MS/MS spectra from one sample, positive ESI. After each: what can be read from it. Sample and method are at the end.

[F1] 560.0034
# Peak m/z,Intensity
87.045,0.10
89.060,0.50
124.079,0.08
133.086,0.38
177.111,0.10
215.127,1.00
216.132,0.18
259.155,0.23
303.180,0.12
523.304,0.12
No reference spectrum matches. No formula scored well. Fragments with one fitting formula: 133.086 C6H13O3+, 89.060 C4H9O2+, 87.045 C4H7O2+. Possible markers: 133.086 (polyethylene glycol unit), 89.060 (polyethylene glycol unit). Observed at 4.4 min.

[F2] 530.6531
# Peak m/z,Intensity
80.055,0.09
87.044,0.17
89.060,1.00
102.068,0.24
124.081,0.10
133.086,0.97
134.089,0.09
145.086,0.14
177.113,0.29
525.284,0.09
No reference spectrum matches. No formula scored well. Fragments with one fitting formula: 145.086 C7H13O3+, 133.086 C6H13O3+, 89.060 C4H9O2+, 87.044 C4H7O2+. Possible markers: 133.086 (polyethylene glycol unit), 89.060 (polyethylene glycol unit). Observed at 4.4 min.

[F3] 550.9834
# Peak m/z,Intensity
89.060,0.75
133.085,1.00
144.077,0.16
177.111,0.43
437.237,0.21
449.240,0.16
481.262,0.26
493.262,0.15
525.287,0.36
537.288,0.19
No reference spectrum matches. No formula scored well. Fragments with one fitting formula: 144.077 C5H10N3O2+, 89.060 C4H9O2+. Possible markers: 89.060 (polyethylene glycol unit). Observed at 4.4 min.

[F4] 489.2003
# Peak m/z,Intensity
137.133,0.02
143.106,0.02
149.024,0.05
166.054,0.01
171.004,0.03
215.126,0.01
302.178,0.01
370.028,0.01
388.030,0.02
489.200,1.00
Ion formula probably C26H30N2NaO6+. A better scan would help confirm this. Estimated probability 0.79. Observed at 4.9 min.

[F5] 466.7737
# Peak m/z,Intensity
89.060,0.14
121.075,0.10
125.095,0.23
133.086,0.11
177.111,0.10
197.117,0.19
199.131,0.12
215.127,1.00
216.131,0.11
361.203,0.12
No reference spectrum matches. No formula scored well. Fragments with one fitting formula: 133.086 C6H13O3+, 89.060 C4H9O2+. Observed at 4.7 min.

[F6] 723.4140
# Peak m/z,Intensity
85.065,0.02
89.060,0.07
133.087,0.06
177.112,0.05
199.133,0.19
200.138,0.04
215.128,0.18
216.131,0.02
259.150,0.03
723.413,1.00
Ion formula probably C35H63O15+. A better scan would help confirm this. Estimated probability 0.68. Observed at 4.9 min.

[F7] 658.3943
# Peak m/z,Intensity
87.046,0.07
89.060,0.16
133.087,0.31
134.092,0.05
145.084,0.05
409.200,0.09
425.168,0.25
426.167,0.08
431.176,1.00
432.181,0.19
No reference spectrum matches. No formula scored well. Fragments with one fitting formula: 133.087 C6H13O3+, 89.060 C4H9O2+. Possible markers: 133.087 (polyethylene glycol unit), 89.060 (polyethylene glycol unit). Observed at 4.5 min.

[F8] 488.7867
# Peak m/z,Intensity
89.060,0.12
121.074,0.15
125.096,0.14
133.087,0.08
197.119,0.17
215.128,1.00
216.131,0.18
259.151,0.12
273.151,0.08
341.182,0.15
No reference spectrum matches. No formula scored well. Fragments with one fitting formula: 125.096 C8H13O+, 89.060 C4H9O2+. Observed at 4.8 min.

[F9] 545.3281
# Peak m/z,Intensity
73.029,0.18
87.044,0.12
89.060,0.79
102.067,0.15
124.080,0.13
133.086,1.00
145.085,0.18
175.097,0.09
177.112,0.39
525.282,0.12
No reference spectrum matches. No formula scored well. Fragments with one fitting formula: 133.086 C6H13O3+, 89.060 C4H9O2+, 87.044 C4H7O2+, 73.029 C3H5O2+. Possible markers: 133.086 (polyethylene glycol unit), 89.060 (polyethylene glycol unit). Observed at 4.4 min.

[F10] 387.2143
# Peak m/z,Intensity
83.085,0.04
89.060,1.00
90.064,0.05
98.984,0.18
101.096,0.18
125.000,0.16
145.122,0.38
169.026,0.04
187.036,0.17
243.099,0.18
Likely bis[2-(2-butoxyethoxy)ethyl] hydrogen phosphate, CCCCOCCOCCOP(=O)(O)OCCOCCOCCCC (C16H35O8P, [M+H]+). Likely class: Organic phosphoric acids and derivatives. Estimated probability 0.70. Observed at 4.5 min.
Possible structures for C16H35O8P [M+H]+ (probability): bis[2-(2-butoxyethoxy)ethyl] hydrogen phosphate, CCCCOCCOCCOP(=O)(O)OCCOCCOCCCC: 0.70; something else: 0.30

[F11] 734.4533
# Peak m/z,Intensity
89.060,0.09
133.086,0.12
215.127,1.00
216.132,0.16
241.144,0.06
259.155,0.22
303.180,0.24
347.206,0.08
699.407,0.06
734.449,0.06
Likely formula C33H64O16 ([M+NH4]+, ion C33H68NO16+). Estimated probability 0.85. Observed at 4.6 min.

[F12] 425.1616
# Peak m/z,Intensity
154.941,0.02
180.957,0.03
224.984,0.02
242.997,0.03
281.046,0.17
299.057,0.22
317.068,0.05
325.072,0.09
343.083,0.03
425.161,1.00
Likely metal adduct ion. Estimated probability 0.51. Observed at 4.5 min.

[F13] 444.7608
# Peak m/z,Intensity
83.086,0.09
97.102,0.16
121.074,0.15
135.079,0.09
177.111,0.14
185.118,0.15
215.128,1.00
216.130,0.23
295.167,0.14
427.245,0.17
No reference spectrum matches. No formula scored well. Fragments with one fitting formula: 83.086 C6H11+. Observed at 4.7 min.

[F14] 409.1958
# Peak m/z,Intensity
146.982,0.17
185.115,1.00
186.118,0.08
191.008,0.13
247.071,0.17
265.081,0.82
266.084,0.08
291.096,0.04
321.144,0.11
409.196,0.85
Peaks explained: 321.144 C12H27NaO6P+, 265.081 C8H19NaO6P+, 247.071 C8H17NaO5P+, 191.008 C4H9NaO5P+, 185.115 C8H18NaO3+, 146.982 C2H5NaO4P+. Tentatively bis[2-(2-butoxyethoxy)ethyl] hydrogen phosphate, CCCCOCCOCCOP(=O)(O)OCCOCCOCCCC (C16H35O8P, [M+Na]+). Likely class: Organic phosphoric acids and derivatives. Estimated probability 0.69. Observed at 4.4 min.
Possible structures for C16H35O8P [M+Na]+ (probability): bis[2-(2-butoxyethoxy)ethyl] hydrogen phosphate, CCCCOCCOCCOP(=O)(O)OCCOCCOCCCC: 0.69; something else: 0.31

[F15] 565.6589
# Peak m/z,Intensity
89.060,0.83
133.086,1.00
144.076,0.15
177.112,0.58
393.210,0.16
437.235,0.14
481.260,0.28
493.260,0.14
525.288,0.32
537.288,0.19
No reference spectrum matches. No formula scored well. Fragments with one fitting formula: 133.086 C6H13O3+, 89.060 C4H9O2+. Possible markers: 133.086 (polyethylene glycol unit), 89.060 (polyethylene glycol unit). Observed at 4.4 min.

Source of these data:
Source given for the study: Marine Sediment
Mass spectrometer: impact
Material: marine reef sediment
Method: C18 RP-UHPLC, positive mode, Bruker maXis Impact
Extract: 50% methanol
Data set: SEED Sediment Samples Dec 2018
